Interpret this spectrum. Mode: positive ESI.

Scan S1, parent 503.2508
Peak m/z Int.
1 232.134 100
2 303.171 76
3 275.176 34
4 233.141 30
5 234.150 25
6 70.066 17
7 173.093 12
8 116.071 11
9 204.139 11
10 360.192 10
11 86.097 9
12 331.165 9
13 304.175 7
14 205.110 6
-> Small ions: 173.093 C7H13N2O3+, 116.071 C5H10NO2+, 86.097 C5H12N+, 70.066 C4H8N+. Often a marker: 70.066 (proline immonium); isomers are possible. No confident formula. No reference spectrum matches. Observed at 2.9 min.

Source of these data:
Organism: Homo sapiens
Acquired on: Q Exactive
Sample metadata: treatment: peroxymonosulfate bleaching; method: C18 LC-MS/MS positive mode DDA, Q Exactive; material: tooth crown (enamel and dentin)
Title: phase 3 300 human teeth samples
